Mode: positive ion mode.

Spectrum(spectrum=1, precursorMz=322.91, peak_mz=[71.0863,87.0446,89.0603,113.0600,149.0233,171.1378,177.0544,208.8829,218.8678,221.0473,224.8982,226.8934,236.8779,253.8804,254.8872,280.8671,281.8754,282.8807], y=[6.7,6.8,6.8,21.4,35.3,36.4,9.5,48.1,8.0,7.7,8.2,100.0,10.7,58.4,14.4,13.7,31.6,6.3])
Small ions: 113.0600 C6H9O2+, 89.0603 C4H9O2+, 87.0446 C4H7O2+, 71.0863 C5H11+. Elutes at 1262 s.

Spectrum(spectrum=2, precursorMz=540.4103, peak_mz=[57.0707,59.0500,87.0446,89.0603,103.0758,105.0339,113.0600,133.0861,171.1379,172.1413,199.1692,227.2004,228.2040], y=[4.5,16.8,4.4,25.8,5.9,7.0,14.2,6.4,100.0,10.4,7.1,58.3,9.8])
Small ions: 113.0600 C6H9O2+, 103.0758 C5H11O2+, 89.0603 C4H9O2+, 59.0500 C3H7O+. Possible markers: 89.0603 (polyethylene glycol unit). Elutes at 1263 s.

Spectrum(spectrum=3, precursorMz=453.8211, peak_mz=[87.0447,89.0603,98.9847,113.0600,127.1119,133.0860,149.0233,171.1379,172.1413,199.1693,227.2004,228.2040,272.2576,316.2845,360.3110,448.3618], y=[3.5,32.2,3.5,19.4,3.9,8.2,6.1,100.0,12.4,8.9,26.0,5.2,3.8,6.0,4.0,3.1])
Small ions: 113.0600 C6H9O2+, 89.0603 C4H9O2+. Possible markers: 89.0603 (polyethylene glycol unit). Elutes at 1263 s.

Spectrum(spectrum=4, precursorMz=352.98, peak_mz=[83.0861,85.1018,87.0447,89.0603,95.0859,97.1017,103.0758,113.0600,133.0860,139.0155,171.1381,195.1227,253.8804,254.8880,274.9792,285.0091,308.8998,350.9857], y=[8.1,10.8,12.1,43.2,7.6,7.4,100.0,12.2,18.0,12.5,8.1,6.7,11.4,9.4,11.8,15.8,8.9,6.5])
Small ions: 113.0600 C6H9O2+, 103.0758 C5H11O2+, 97.1017 C7H13+, 95.0859 C7H11+, 89.0603 C4H9O2+, 87.0447 C4H7O2+, 85.1018 C6H13+, 83.0861 C6H11+. Possible markers: 89.0603 (polyethylene glycol unit). Elutes at 1263 s.

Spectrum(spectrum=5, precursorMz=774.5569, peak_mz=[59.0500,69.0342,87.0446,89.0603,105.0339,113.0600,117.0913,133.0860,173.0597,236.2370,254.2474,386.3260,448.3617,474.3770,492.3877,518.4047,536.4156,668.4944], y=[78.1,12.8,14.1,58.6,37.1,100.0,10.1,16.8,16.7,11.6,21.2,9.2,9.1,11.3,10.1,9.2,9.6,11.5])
Small ions: 117.0913 C6H13O2+, 113.0600 C6H9O2+, 89.0603 C4H9O2+, 87.0446 C4H7O2+, 69.0342 C4H5O+, 59.0500 C3H7O+. Possible markers: 89.0603 (polyethylene glycol unit). Elutes at 1264 s.

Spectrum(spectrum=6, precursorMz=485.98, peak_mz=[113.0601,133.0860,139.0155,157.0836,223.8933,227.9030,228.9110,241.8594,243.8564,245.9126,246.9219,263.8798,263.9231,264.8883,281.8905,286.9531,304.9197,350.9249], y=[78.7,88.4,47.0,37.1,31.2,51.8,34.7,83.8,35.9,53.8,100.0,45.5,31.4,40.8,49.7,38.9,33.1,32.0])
Reads as inorganic or metal-containing ion. Estimated probability 0.80. Elutes at 1264 s.

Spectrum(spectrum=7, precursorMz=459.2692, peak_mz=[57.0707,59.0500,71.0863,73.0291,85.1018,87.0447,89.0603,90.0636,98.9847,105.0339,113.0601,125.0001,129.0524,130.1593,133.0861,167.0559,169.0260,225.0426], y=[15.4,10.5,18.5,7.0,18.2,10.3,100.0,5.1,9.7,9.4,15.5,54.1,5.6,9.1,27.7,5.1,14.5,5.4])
Small ions: 130.1593 C8H20N+, 113.0601 C6H9O2+, 89.0603 C4H9O2+, 87.0447 C4H7O2+, 85.1018 C6H13+, 73.0291 C3H5O2+, 71.0863 C5H11+, 59.0500 C3H7O+. Possible markers: 89.0603 (polyethylene glycol unit). Elutes at 1264 s.

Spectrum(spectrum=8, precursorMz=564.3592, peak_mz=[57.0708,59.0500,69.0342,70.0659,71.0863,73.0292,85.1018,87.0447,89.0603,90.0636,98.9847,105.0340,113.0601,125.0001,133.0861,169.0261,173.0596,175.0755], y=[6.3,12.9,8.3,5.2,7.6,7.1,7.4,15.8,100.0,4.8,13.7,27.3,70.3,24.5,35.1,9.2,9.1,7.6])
Small ions: 113.0601 C6H9O2+, 89.0603 C4H9O2+, 87.0447 C4H7O2+, 85.1018 C6H13+, 73.0292 C3H5O2+, 71.0863 C5H11+, 70.0659 C4H8N+, 69.0342 C4H5O+, 59.0500 C3H7O+. Possible markers: 89.0603 (polyethylene glycol unit). Elutes at 1265 s.

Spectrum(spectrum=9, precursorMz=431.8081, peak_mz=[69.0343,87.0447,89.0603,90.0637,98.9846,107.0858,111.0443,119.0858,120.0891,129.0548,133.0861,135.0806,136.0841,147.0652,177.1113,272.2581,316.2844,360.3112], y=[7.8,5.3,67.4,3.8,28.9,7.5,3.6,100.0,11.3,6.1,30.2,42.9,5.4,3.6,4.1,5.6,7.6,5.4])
Small ions: 129.0548 C6H9O3+, 119.0858 C9H11+, 107.0858 C8H11+, 89.0603 C4H9O2+, 87.0447 C4H7O2+, 69.0343 C4H5O+. Possible markers: 89.0603 (polyethylene glycol unit). Elutes at 1265 s.

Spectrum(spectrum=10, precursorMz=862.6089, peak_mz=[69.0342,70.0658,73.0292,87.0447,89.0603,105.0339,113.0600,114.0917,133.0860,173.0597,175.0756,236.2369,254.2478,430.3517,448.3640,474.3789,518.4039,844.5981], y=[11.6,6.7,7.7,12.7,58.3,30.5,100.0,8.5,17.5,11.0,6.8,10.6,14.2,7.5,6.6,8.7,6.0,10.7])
Small ions: 114.0917 C6H12NO+, 113.0600 C6H9O2+, 89.0603 C4H9O2+, 87.0447 C4H7O2+, 73.0292 C3H5O2+, 70.0658 C4H8N+, 69.0342 C4H5O+. Possible markers: 89.0603 (polyethylene glycol unit). Elutes at 1265 s.

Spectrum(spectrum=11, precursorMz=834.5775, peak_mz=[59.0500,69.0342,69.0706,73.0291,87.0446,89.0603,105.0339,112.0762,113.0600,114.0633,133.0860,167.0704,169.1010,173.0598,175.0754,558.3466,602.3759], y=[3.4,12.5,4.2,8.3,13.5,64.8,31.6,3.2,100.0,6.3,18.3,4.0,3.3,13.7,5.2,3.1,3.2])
Small ions: 113.0600 C6H9O2+, 89.0603 C4H9O2+, 87.0446 C4H7O2+, 73.0291 C3H5O2+, 69.0342 C4H5O+. Possible markers: 89.0603 (polyethylene glycol unit). Elutes at 1266 s.

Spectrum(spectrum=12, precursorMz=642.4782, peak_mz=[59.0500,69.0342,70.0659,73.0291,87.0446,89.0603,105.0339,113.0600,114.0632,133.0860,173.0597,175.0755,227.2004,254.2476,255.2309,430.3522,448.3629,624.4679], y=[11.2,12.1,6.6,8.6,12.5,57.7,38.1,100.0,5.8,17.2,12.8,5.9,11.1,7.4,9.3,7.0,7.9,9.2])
Small ions: 113.0600 C6H9O2+, 89.0603 C4H9O2+, 87.0446 C4H7O2+, 73.0291 C3H5O2+, 70.0659 C4H8N+, 69.0342 C4H5O+, 59.0500 C3H7O+. Possible markers: 89.0603 (polyethylene glycol unit). Elutes at 1267 s.

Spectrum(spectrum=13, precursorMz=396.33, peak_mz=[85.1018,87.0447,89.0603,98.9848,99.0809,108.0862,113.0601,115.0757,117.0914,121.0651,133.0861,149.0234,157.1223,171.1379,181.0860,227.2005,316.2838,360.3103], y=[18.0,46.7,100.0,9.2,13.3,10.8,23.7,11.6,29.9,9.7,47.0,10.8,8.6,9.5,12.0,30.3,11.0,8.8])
Small ions: 121.0651 C8H9O+, 117.0914 C6H13O2+, 115.0757 C6H11O2+, 113.0601 C6H9O2+, 99.0809 C6H11O+, 89.0603 C4H9O2+, 87.0447 C4H7O2+, 85.1018 C6H13+. Possible markers: 89.0603 (polyethylene glycol unit). Elutes at 1267 s.

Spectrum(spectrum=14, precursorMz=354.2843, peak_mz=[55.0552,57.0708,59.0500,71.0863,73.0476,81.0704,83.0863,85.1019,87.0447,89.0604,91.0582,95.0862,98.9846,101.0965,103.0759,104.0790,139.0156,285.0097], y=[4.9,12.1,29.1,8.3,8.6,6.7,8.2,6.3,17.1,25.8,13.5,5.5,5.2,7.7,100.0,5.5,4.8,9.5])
Small ions: 103.0759 C5H11O2+, 101.0965 C6H13O+, 95.0862 C7H11+, 89.0604 C4H9O2+, 87.0447 C4H7O2+, 85.1019 C6H13+, 83.0863 C6H11+, 81.0704 C6H9+, 71.0863 C5H11+. Possible markers: 89.0604 (polyethylene glycol unit). Elutes at 1267 s.

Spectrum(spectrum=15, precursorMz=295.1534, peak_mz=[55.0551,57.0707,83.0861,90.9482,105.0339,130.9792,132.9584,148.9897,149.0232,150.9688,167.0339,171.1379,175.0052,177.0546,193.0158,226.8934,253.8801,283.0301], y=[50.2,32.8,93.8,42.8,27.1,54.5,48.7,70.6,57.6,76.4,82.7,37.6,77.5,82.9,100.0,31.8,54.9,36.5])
Likely nickel adduct ion: NiC14H30ONa+. Estimated probability 0.62. Elutes at 1267 s.

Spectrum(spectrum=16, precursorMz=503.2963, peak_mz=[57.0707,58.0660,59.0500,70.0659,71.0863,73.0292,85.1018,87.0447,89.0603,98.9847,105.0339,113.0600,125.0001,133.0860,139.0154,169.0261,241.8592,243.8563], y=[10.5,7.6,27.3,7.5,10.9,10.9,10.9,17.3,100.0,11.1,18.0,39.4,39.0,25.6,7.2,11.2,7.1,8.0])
Small ions: 113.0600 C6H9O2+, 89.0603 C4H9O2+, 87.0447 C4H7O2+, 85.1018 C6H13+, 73.0292 C3H5O2+, 71.0863 C5H11+, 70.0659 C4H8N+, 59.0500 C3H7O+. Possible markers: 89.0603 (polyethylene glycol unit). Elutes at 1267 s.

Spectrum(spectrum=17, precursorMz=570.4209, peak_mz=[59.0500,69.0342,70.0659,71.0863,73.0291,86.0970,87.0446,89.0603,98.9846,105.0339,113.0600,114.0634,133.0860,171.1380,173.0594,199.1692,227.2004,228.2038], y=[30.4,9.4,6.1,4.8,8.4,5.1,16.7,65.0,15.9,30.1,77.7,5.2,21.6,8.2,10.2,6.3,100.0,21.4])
Small ions: 113.0600 C6H9O2+, 89.0603 C4H9O2+, 87.0446 C4H7O2+, 86.0970 C5H12N+, 73.0291 C3H5O2+, 70.0659 C4H8N+, 69.0342 C4H5O+, 59.0500 C3H7O+. Possible markers: 89.0603 (polyethylene glycol unit). Elutes at 1267 s.

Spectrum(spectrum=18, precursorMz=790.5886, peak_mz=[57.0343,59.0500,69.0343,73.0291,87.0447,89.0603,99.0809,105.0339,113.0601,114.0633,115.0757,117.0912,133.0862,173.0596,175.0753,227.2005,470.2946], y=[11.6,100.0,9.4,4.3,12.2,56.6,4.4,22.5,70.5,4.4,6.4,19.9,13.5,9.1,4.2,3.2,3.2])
Small ions: 117.0912 C6H13O2+, 115.0757 C6H11O2+, 113.0601 C6H9O2+, 89.0603 C4H9O2+, 87.0447 C4H7O2+, 69.0343 C4H5O+, 59.0500 C3H7O+, 57.0343 C3H5O+. Possible markers: 89.0603 (polyethylene glycol unit). Elutes at 1268 s.

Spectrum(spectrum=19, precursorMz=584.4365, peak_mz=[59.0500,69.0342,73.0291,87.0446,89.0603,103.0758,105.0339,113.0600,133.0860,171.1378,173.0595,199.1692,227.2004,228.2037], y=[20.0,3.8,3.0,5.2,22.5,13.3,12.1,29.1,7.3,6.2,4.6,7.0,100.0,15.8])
Small ions: 113.0600 C6H9O2+, 103.0758 C5H11O2+, 89.0603 C4H9O2+, 87.0446 C4H7O2+, 59.0500 C3H7O+. Possible markers: 89.0603 (polyethylene glycol unit). Elutes at 1268 s.

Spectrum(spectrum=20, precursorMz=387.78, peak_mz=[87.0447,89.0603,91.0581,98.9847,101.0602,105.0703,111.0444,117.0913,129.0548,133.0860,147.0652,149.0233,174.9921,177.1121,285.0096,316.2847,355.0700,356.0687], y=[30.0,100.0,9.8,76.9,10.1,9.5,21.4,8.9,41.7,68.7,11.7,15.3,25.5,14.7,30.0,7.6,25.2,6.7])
Small ions: 117.0913 C6H13O2+, 111.0444 C6H7O2+, 105.0703 C8H9+, 101.0602 C5H9O2+, 89.0603 C4H9O2+, 87.0447 C4H7O2+. Possible markers: 89.0603 (polyethylene glycol unit). Elutes at 1268 s.

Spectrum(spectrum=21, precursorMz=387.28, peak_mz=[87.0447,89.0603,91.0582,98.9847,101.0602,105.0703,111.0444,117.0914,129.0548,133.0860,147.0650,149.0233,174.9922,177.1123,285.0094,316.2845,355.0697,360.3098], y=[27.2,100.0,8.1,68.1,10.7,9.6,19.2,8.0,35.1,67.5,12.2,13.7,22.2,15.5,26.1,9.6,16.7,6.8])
Small ions: 117.0914 C6H13O2+, 111.0444 C6H7O2+, 105.0703 C8H9+, 101.0602 C5H9O2+, 89.0603 C4H9O2+, 87.0447 C4H7O2+. Possible markers: 89.0603 (polyethylene glycol unit). Elutes at 1268 s.

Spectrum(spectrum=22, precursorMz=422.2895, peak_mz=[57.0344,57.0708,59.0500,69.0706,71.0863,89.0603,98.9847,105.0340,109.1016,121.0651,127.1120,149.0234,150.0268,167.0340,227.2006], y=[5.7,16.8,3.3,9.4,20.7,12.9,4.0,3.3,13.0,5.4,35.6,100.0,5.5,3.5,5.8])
Small ions: 127.1120 C8H15O+, 121.0651 C8H9O+, 109.1016 C8H13+, 89.0603 C4H9O2+, 71.0863 C5H11+, 69.0706 C5H9+. Elutes at 1268 s.

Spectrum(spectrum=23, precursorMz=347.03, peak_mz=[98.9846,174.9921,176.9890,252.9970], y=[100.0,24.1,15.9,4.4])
Not annotated. Elutes at 1268 s.

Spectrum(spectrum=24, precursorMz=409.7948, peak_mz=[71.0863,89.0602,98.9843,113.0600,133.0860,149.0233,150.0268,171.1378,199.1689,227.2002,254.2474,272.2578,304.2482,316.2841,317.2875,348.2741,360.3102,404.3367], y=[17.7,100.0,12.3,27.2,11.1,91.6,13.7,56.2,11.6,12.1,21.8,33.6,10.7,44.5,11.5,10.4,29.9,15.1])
Small ions: 113.0600 C6H9O2+, 89.0602 C4H9O2+, 71.0863 C5H11+. Possible markers: 89.0602 (polyethylene glycol unit). Elutes at 1269 s.

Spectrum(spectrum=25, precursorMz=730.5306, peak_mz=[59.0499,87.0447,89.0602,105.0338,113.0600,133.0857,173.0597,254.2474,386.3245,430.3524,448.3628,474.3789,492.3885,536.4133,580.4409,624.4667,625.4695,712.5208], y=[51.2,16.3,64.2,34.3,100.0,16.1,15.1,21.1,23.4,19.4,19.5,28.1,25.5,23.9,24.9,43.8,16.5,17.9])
Small ions: 113.0600 C6H9O2+, 89.0602 C4H9O2+, 87.0447 C4H7O2+, 59.0499 C3H7O+. Possible markers: 89.0602 (polyethylene glycol unit). Elutes at 1269 s.

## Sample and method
Organism: Theonella swinhoei
Instrument: Q Exactive
Study design: Extracts of whole Theonella swinhoei (yellow chemotype) sponge were compared with two Entotheonella-enriched cell fractions obtained by differential centrifugation. The aim is to link the sponge's polyketides and modified peptides to the Entotheonella symbiont.
Strain: yellow chemotype
Material: whole sponge
Data set: Theonella swinhoei (yellow chemotype) and Entotheonella enriched cell fractions
